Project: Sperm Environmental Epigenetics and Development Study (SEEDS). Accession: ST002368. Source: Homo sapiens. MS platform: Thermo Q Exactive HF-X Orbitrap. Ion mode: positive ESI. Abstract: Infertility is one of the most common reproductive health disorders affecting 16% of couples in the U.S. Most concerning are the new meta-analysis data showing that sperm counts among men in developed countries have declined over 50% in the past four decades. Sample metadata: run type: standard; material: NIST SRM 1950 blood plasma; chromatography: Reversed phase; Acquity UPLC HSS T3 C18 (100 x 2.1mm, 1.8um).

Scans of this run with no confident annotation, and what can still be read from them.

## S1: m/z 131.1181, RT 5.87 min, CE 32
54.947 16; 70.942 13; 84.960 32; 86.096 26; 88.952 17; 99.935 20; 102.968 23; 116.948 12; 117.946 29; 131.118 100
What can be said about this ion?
Reads as inorganic or metal-containing ion. Estimated probability 0.80. The spectrum may be mixed.

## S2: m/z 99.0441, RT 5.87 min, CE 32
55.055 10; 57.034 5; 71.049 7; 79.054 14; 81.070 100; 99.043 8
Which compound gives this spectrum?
C5H7O2+; most likely C5H6O2 as [M+H]+. No structure assigned. The spectrum may be mixed.

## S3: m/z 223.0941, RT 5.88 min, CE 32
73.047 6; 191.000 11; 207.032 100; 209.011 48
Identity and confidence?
Reads as siloxane background ion. Estimated probability 0.95. The spectrum may be mixed.

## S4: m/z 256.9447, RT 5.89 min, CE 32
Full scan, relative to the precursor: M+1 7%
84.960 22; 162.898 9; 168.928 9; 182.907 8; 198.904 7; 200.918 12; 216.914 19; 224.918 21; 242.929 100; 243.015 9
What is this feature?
Reads as inorganic or metal-containing ion. Estimated probability 0.80.

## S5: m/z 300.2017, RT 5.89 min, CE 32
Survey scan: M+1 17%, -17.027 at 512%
89.060 100 [C4H9O2+]; 113.970 8; 133.086 73 [C6H13O3+]; 177.113 23; 266.023 16; 268.003 10; 282.052 47; 283.175 92 [C12H27O7+]; 284.034 18; 285.856 11
Best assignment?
[M+NH4]+ of C12H26O7; best candidate, uncertain: Hexaethylene glycol, OCCOCCOCCOCCOCCOCCO. This ion alone may not settle the call. Estimated probability 0.55.

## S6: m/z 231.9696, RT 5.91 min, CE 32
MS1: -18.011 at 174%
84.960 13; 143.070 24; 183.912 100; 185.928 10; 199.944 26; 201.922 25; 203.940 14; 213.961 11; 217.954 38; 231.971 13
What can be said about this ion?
Reads as inorganic or metal-containing ion. Estimated probability 0.80.

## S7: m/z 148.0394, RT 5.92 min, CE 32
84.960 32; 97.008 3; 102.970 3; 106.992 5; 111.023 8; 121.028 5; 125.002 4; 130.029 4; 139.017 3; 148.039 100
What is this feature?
Reads as calcium adduct ion (CaC2H10N3O2+). Estimated probability 0.51. The spectrum may be mixed.

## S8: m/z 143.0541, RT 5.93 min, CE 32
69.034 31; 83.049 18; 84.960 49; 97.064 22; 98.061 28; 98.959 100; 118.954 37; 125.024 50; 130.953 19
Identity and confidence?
Small ions: 83.049 C5H7O+, 69.034 C4H5O+. The spectrum may be mixed.

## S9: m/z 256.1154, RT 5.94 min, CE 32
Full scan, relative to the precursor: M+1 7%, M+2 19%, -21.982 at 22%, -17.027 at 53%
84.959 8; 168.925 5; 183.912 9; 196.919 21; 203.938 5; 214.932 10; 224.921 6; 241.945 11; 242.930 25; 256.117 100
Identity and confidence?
Best ion formula, uncertain: C10H19NNaO5+. This ion alone may not settle the call.

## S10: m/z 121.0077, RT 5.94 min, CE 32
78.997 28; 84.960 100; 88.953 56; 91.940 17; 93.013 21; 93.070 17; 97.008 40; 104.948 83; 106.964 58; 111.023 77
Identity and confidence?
Reads as inorganic or metal-containing ion. Estimated probability 0.80. The spectrum may be mixed.

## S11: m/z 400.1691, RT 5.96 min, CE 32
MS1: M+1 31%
150.953 4; 158.119 9 [C8H16NO2+]; 226.032 7 [C13H8NOS+]; 236.098 5; 237.102 7 [C15H13N2O+]; 269.075 100 [C15H13N2OS+]; 295.087 18; 400.169 77 [C21H26N3O3S+ (precursor)]
Best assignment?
[M+H]+ of C21H25N3O3S; best candidate, uncertain: 7-Hydroxy Quetiapine, OCCOCCN1CCN(C2=Nc3ccc(O)cc3Sc3ccccc32)CC1. Likely class: Benzothiazepines. Estimated probability 0.68.
Possible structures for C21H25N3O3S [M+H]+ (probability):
7-Hydroxy Quetiapine, OCCOCCN1CCN(C2=Nc3ccc(O)cc3Sc3ccccc32)CC1: 68%
Quetiapine Sulfoxide, [O-][S+]1c2ccccc2N=C(N2CCN(CCOCCO)CC2)c2ccccc21: 6%
OCCOCCN1CCN(C2=Nc3cc(O)ccc3Sc3ccccc32)CC1: 4%
other: 22%

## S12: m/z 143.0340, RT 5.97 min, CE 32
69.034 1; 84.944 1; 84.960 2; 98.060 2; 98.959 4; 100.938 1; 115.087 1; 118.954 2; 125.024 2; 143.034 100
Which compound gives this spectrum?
C6H7O4+; most likely C6H6O4 as [M+H]+. No structure assigned. The spectrum may be mixed.

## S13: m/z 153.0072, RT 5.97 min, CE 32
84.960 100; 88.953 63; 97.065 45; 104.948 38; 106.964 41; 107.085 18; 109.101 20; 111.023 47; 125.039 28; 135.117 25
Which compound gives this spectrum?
No confident match or formula. The spectrum may be mixed.

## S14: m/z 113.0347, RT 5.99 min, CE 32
67.054 3; 68.050 2; 69.045 3 [C3H5N2+]; 70.029 20 [C3H4NO+]; 71.049 2; 82.029 2; 95.024 3 [C4H3N2O+]; 96.008 15 [C4H2NO2+]; 99.004 3; 113.035 100 [C4H5N2O2+ (precursor)]
Best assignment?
[M+H]+ of C4H4N2O2; best candidate, uncertain: Uracil, O=c1cc[nH]c(=O)[nH]1. Estimated probability 0.66. The spectrum may be mixed.
Possible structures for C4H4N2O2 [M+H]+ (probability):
Uracil, O=c1cc[nH]c(=O)[nH]1: 66%
other: 34%

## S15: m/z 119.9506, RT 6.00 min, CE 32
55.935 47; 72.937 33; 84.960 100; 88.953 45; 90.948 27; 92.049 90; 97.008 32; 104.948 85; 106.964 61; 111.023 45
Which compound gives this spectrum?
Reads as inorganic or metal-containing ion. Estimated probability 0.80. The spectrum may be mixed.

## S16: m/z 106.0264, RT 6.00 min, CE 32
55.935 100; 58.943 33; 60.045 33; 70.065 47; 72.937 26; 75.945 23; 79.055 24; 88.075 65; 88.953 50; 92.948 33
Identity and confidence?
Unknown. The spectrum may be mixed.

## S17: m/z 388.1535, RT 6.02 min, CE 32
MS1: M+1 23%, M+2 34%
148.051 31 [C7H6N3O+]; 148.087 8 [C8H10N3+]; 176.082 88 [C9H10N3O+]; 176.117 4; 388.154 100 [C19H23ClN5O2+ (precursor)]
What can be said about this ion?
[M+H]+ of C19H22ClN5O2; best candidate, uncertain: 4'-hydroxytrazodone, O=c1n(CCCN2CCN(c3ccc(O)c(Cl)c3)CC2)nc2ccccn12. Estimated probability 0.63.
Possible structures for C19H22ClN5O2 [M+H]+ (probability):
4'-hydroxytrazodone, O=c1n(CCCN2CCN(c3ccc(O)c(Cl)c3)CC2)nc2ccccn12: 63%
O=c1n(CCC[N+]2([O-])CCN(c3cccc(Cl)c3)CC2)nc2ccccn12: 4%
other: 33%

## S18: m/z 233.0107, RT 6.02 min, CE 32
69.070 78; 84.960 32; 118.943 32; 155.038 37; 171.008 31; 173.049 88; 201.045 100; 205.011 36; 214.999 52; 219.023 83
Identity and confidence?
Not annotated. The spectrum may be mixed.

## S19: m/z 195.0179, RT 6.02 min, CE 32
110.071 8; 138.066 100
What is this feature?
Reads as inorganic or metal-containing ion. This scan alone may not settle the call. Estimated probability 0.78. The spectrum may be mixed.

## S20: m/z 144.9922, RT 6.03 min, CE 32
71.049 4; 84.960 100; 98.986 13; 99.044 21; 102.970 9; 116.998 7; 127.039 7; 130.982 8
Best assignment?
Reads as inorganic or metal-containing ion. Estimated probability 0.80. The spectrum may be mixed.

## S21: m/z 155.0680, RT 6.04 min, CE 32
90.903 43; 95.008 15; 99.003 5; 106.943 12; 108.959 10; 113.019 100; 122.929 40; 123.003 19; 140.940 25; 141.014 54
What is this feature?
Best ion formula, uncertain: C6H12NaO3+. The call may need more than this one scan. Much of the strong signal is not assigned to this ion. The spectrum may be mixed.

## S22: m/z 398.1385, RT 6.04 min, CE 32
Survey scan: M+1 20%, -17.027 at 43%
114.037 12 [C5H8NS+]; 127.050 19 [C5H7N2O2+]; 160.043 71 [C6H10NO2S+]; 194.083 18; 217.061 13 [C11H9N2O3+]; 249.088 21; 255.043 17 [C10H11N2O4S+]; 301.117 13; 349.085 100 [C16H17N2O5S+]; 381.111 44 [C17H21N2O6S+]
Best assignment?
Ion formula C17H24N3O6S+; adduct and structure open. Estimated probability 0.97.
Possible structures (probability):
COC(=O)C(NC(=O)C(N)c1ccc(O)cc1)C1NC(C(=O)O)C(C)(C)S1 as [M+H]+: 30%
COC1(NC(=O)COc2ccccc2)C(=O)N2C(C(=O)O)C(C)(C)SC21 as [M+NH4]+: 9%
other: 61%

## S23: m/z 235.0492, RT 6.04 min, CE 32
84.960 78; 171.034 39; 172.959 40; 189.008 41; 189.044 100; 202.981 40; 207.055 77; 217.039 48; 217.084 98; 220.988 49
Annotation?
Neutral losses: H2O to 217.039, CO to 207.055, CH2O2 to 189.044, C2H6O to 189.008. The spectrum may be mixed.

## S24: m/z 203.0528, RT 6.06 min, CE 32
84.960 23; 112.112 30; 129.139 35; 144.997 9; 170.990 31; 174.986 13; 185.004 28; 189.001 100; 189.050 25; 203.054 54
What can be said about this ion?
Unassigned. The spectrum may be mixed.

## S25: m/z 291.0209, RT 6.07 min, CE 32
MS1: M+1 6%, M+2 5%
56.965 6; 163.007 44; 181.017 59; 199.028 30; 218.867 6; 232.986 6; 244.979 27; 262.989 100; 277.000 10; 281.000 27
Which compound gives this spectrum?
Reads as metal adduct ion. Estimated probability 0.73.

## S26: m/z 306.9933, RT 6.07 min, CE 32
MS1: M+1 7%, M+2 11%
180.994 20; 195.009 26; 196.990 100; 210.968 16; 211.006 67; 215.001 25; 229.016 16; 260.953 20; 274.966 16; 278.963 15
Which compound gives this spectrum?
Neutral losses: C2H4 to 278.963, CH4O to 274.966, C2H6O to 260.953.

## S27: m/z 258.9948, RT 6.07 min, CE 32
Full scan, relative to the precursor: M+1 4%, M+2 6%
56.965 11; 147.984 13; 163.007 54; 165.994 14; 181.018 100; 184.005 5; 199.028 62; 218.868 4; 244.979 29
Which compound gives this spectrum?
Reads as metal adduct ion. Estimated probability 0.86.

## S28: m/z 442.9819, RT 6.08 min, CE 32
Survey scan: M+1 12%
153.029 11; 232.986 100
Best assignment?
Reads as inorganic or metal-containing ion. Estimated probability 0.80.

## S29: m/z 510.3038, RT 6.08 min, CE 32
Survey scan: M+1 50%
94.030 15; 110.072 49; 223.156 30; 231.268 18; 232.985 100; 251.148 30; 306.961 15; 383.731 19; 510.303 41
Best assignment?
Best ion formula, uncertain: C23H40N7O6+. This scan alone may not settle the call.

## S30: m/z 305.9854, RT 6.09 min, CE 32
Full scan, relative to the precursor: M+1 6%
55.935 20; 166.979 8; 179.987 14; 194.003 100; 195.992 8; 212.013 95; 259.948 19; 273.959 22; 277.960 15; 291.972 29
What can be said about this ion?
Neutral losses: CH4O to 273.959.

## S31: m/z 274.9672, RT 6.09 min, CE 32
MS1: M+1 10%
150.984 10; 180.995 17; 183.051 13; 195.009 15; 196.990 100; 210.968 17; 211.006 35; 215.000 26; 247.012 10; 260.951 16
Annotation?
Neutral losses: SO3 to 195.009.

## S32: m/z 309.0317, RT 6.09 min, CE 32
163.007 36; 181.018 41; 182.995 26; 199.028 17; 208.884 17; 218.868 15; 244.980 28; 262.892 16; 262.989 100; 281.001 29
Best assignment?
Neutral losses: C2H6O to 262.989. The spectrum may be mixed.

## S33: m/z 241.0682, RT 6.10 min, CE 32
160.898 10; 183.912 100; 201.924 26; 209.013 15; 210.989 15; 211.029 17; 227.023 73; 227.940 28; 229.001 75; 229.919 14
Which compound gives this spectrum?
Ion formula C9H14NaO6+; adduct and structure open. Much of the strong signal is not assigned to this ion. The spectrum may be mixed.

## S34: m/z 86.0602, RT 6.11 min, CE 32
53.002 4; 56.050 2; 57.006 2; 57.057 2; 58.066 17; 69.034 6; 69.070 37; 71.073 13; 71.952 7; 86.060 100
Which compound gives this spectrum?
Ion formula C4H8NO+; adduct and structure open. May be an in-source fragment. The spectrum may be mixed.
